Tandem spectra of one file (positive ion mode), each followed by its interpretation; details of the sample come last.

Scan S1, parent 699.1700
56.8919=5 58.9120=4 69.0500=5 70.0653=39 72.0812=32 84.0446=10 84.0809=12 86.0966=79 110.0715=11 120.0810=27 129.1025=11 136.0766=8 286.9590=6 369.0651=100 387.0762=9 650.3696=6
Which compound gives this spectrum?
By mass alone: 136.0766 C8H10NO+, 129.1025 C6H13N2O+, 120.0810 C8H10N+, 86.0966 C5H12N+, 84.0809 C5H10N+, 84.0446 C4H6NO+, 72.0812 C4H10N+, 70.0653 C4H8N+. Ranked ion formulas (unconfirmed): C29H35N2O16S+ (score 0.22, explains 81%). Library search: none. tR 233 s.

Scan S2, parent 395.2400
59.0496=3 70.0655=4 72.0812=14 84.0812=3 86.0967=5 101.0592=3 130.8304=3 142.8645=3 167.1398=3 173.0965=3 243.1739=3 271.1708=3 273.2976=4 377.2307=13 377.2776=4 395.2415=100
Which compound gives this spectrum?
Losses from the precursor: H2O to 377.2307. By mass alone: 86.0967 C5H12N+, 84.0812 C5H10N+, 72.0812 C4H10N+, 70.0655 C4H8N+, 59.0496 C3H7O+. No formula scored well. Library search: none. tR 239 s.

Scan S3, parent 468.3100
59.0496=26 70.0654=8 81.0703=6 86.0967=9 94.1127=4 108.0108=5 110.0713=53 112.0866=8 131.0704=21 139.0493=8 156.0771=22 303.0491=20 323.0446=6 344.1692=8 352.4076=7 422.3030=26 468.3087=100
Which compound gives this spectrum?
By mass alone: 131.0704 C6H11O3+, 112.0866 C5H10N3+, 110.0713 C5H8N3+, 86.0967 C5H12N+, 81.0703 C6H9+, 70.0654 C4H8N+, 59.0496 C3H7O+. No formula scored well. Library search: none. tR 243 s.

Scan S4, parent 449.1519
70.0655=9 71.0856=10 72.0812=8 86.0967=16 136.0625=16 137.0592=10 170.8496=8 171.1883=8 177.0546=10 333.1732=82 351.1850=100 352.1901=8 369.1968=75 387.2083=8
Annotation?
Losses from the precursor: SO3 to 369.1968. By mass alone: 86.0967 C5H12N+, 72.0812 C4H10N+, 71.0856 C5H11+, 70.0655 C4H8N+. Ranked ion formulas (unconfirmed): C25H25N2O4S+ (score 0.23, explains 82%). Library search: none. tR 244 s.

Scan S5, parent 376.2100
60.0567=5 67.0544=11(C5H7+) 69.0701=7(C5H9+) 70.0654=25(C4H8N+) 72.0813=8(C4H10N+) 81.0702=15(C6H9+) 93.0700=11(C7H9+) 95.0856=10(C7H11+) 118.0744=6 121.1015=12(C9H13+) 133.0649=11(C9H9O+) 134.0602=39(C8H8NO+) 157.0647=8(C11H9O+) 172.0757=7(C11H10NO+) 185.0953=8 197.9318=7 216.1020=30(C13H14NO2+) 266.3132=9 271.1699=8(C18H23O2+) 288.2058=7 312.1951=100(C20H26NO2+ (loss of CH2O2 + H2O)) 313.1812=37(C20H25O3+ (loss of CH5NO2)) 330.2087=48 336.1344=7 376.2136=16(C21H30NO5+ (precursor))
What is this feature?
Tentative composition C21H30NO5+. Estimated probability 0.79. tR 252 s.

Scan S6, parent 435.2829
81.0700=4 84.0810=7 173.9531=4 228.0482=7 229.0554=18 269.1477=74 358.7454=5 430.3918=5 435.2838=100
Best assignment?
By mass alone: 84.0810 C5H10N+, 81.0700 C6H9+. No formula scored well. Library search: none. tR 254 s.

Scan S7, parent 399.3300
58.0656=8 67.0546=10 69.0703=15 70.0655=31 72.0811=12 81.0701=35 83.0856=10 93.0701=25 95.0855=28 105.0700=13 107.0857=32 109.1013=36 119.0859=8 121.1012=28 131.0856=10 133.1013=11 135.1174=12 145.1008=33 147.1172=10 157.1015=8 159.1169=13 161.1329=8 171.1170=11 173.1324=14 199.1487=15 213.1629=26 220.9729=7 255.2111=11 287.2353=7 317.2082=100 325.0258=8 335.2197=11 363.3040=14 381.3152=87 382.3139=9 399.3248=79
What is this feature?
By mass alone: 173.1324 C13H17+, 171.1170 C13H15+, 161.1329 C12H17+, 159.1169 C12H15+, 157.1015 C12H13+, 147.1172 C11H15+, 145.1008 C11H13+, 135.1174 C10H15+, 133.1013 C10H13+, 131.0856 C10H11+, 121.1012 C9H13+, 119.0859 C9H11+, 109.1013 C8H13+, 107.0857 C8H11+, 105.0700 C8H9+, 95.0855 C7H11+, 93.0701 C7H9+, 83.0856 C6H11+, 81.0701 C6H9+, 72.0811 C4H10N+, 70.0655 C4H8N+, 69.0703 C5H9+, 67.0546 C5H7+, 58.0656 C3H8N+. No formula scored well. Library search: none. tR 267 s.

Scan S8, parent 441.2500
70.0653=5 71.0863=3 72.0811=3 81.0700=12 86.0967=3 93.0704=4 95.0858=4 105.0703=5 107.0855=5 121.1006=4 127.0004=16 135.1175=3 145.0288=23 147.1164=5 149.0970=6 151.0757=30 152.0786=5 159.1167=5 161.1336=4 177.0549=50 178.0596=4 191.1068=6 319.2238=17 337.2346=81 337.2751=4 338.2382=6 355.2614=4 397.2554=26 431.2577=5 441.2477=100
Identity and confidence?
By mass alone: 159.1167 C12H15+, 149.0970 C10H13O+, 147.1164 C11H15+, 107.0855 C8H11+, 105.0703 C8H9+, 81.0700 C6H9+, 70.0653 C4H8N+. No formula scored well. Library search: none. tR 270 s.

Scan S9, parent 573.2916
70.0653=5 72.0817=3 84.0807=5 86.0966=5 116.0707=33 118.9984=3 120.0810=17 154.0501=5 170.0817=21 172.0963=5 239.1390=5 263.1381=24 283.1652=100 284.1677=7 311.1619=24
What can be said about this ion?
By mass alone: 170.0817 C8H12NO3+, 120.0810 C8H10N+, 116.0707 C5H10NO2+, 86.0966 C5H12N+. No formula scored well. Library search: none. tR 278 s.

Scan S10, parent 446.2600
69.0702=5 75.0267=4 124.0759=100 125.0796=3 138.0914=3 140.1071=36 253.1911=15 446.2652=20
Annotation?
By mass alone: 140.1071 C8H14NO+, 124.0759 C7H10NO+. No formula scored well. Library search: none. tR 279 s.

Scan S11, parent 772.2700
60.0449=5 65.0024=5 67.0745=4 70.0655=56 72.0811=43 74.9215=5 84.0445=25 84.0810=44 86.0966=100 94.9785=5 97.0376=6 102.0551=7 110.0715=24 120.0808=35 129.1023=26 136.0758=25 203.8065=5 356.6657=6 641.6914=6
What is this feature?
By mass alone: 136.0758 C8H10NO+, 120.0808 C8H10N+, 110.0715 C5H8N3+, 102.0551 C4H8NO2+, 86.0966 C5H12N+, 84.0810 C5H10N+, 84.0445 C4H6NO+, 72.0811 C4H10N+, 70.0655 C4H8N+, 60.0449 C2H6NO+. No formula scored well. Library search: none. tR 298 s.

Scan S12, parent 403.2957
67.0545=22(C5H7+) 69.0702=5(C5H9+) 69.9883=5 70.0658=5(C4H8N+) 72.0812=9(C4H10N+) 81.0700=23(C6H9+) 95.0857=7(C7H11+) 114.0916=55(C6H12NO+) 119.0863=6(C9H11+) 123.1172=6(C9H15+) 129.0710=6(C10H9+) 131.1177=37(C6H15N2O+) 147.0804=21(C10H11O+) 149.0960=7(C10H13O+) 151.0757=11(C9H11O2+) 157.1008=7(C12H13+) 163.0762=10(C10H11O2+) 175.0756=24(C11H11O2+) 175.1121=7(C12H15O+) 185.0974=5 189.0925=6 199.1120=6(C14H15O+) 227.1791=8(C17H23+) 245.1901=11(C17H25O+) 253.1544=6(C13H21N2O3+) 273.1854=19(C18H25O2+) 344.2590=27(C22H34NO2+ (loss of C2H5NO)) 356.7599=6 396.1463=6 403.2960=100(C24H39N2O3+ (precursor))
Annotation?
Tentative composition C24H39N2O3+. Estimated probability 0.52. tR 314 s.

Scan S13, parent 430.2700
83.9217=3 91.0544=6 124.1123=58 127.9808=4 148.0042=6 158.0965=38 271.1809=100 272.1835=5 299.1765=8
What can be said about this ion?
By mass alone: 158.0965 C11H12N+, 124.1123 C8H14N+, 91.0544 C7H7+. No formula scored well. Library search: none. tR 340 s.

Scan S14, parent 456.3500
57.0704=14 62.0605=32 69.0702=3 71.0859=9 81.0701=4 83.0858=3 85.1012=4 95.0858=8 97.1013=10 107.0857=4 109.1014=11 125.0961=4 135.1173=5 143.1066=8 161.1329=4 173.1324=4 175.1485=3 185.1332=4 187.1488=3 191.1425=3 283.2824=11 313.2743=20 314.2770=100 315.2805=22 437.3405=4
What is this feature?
By mass alone: 109.1014 C8H13+, 97.1013 C7H13+, 95.0858 C7H11+, 71.0859 C5H11+, 62.0605 C2H8NO+, 57.0704 C4H9+. No formula scored well. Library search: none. tR 371 s.

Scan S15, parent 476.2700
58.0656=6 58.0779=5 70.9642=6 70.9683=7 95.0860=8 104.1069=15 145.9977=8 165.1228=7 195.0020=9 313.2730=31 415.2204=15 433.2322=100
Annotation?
By mass alone: 165.1228 C6H17N2O3+, 104.1069 C5H14NO+, 95.0860 C7H11+, 58.0656 C3H8N+. No formula scored well. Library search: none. tR 373 s.

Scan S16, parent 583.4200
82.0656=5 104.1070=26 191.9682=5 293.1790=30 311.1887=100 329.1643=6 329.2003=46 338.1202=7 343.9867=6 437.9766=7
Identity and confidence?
By mass alone: 104.1070 C5H14NO+, 82.0656 C5H8N+. No formula scored well. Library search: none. tR 383 s.

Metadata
Organism or sample type: Mus musculus
Instrument: Q Exactive
Sample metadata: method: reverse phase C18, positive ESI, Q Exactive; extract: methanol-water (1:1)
Project: ABX 3D Mouse Plates 1-16
